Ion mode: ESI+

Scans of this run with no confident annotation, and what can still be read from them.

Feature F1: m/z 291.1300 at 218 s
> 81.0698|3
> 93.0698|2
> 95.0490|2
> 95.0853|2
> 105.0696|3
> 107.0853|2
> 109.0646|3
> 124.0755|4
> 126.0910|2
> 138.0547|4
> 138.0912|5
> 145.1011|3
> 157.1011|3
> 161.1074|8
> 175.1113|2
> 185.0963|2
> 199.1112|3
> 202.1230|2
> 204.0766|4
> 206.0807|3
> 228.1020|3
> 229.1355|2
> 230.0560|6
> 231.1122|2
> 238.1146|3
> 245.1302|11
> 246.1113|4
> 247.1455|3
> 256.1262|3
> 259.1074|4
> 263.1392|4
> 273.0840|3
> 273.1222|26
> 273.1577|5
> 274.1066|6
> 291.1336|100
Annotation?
Low-mass fragments fit 161.1074 C10H13N2+, 138.0912 C8H12NO+, 138.0547 C7H8NO2+, 126.0910 C7H12NO+, 124.0755 C7H10NO+, 109.0646 C7H9O+, 107.0853 C8H11+, 105.0696 C8H9+, 95.0853 C7H11+, 95.0490 C6H7O+, 93.0698 C7H9+, 81.0698 C6H9+. No confident formula. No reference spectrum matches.

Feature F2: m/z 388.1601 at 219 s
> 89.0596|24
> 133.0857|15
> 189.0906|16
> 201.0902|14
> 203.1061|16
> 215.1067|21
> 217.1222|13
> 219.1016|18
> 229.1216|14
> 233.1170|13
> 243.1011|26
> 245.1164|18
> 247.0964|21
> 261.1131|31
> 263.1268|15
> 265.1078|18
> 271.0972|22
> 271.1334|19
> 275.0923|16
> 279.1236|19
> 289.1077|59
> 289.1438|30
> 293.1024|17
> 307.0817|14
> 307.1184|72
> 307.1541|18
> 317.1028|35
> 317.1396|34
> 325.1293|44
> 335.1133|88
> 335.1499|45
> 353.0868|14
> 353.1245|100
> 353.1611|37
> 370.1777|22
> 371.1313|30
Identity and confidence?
Ion C17H26NO9+, likely [M+NH4]+ of C17H22O9; structure open.

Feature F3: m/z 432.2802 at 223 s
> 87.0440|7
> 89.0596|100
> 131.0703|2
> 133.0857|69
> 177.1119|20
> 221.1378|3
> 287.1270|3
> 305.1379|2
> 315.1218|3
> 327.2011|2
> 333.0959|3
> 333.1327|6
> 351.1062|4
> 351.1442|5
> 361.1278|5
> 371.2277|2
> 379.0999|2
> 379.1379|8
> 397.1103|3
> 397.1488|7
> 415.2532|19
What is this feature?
[M+NH4]+ of C18H38O10, probably Nonaethylene glycol, OCCOCCOCCOCCOCCOCCOCCOCCOCCO. (p = 0.85).
Peak formulas, by exact mass: m/z 415.2532 C18H39O10+ (NH3 lost); m/z 177.1119 C8H17O4+ (*CCOCCOCCOCCO); m/z 89.0596 C4H9O2+ (*CCOCCO); m/z 87.0440 C4H7O2+
Structure candidates for C18H38O10 [M+NH4]+, most likely first: Nonaethylene glycol, OCCOCCOCCOCCOCCOCCOCCOCCOCCO, p=0.85; other, p=0.15

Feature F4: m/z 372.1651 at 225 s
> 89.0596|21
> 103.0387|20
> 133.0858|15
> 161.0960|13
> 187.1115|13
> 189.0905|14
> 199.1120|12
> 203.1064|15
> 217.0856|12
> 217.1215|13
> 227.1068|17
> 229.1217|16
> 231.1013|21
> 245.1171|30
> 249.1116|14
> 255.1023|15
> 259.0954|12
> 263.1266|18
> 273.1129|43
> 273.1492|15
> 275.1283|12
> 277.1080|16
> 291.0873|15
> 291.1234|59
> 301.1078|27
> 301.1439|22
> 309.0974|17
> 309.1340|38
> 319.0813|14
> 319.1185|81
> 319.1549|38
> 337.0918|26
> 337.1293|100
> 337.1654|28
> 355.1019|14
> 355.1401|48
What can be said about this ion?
Ion C17H26NO8+, likely [M+NH4]+ of C17H22O8; structure open.

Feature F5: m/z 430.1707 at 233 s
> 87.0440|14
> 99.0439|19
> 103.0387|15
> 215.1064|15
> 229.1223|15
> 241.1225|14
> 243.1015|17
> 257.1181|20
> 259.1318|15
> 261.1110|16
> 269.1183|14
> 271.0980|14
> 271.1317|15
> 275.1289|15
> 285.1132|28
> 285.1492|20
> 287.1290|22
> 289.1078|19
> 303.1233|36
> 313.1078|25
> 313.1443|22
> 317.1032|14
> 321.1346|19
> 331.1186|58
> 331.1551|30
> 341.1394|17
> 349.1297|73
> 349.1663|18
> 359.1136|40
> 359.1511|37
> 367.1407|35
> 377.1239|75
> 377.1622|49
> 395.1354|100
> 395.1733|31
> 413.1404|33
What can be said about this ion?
Composition C19H28NO10+; not identified further. A better scan would help confirm this.

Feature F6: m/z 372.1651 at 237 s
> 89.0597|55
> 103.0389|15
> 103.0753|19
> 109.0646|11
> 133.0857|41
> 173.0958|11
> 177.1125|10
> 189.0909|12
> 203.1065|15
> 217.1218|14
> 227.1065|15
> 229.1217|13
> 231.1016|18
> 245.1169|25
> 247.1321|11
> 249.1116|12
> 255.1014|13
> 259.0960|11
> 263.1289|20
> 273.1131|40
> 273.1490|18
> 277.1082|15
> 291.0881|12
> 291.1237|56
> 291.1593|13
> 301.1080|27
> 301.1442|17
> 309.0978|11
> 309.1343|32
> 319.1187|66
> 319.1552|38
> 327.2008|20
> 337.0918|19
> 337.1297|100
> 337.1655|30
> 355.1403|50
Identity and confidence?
Composition C17H26NO8+; not identified further. A better scan would help confirm this.

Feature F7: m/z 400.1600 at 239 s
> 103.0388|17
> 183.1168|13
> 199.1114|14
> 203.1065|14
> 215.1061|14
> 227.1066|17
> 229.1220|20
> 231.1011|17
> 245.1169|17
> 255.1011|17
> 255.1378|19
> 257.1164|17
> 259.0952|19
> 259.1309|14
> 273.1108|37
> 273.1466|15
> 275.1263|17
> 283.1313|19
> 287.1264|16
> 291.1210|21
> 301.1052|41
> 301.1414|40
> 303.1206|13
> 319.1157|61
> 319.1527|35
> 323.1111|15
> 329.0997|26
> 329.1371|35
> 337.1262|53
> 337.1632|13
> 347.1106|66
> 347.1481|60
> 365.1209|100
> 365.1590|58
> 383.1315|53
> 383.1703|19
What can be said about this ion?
Ion C18H26NO9+, likely [M+NH4]+ of C18H22O9; structure open.

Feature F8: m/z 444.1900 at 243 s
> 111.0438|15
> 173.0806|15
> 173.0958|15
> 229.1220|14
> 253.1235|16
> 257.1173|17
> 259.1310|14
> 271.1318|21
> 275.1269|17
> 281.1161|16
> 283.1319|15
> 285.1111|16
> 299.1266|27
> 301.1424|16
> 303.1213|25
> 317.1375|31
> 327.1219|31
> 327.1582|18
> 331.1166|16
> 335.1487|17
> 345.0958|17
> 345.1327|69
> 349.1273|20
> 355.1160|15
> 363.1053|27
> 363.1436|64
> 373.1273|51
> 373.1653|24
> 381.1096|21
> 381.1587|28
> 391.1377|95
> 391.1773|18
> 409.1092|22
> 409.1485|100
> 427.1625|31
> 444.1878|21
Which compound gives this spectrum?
Losses from the precursor: NH3 to 427.1625. Low-mass fragments fit 173.0806 C8H13O4+, 111.0438 C6H7O2+. No confident formula. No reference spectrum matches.
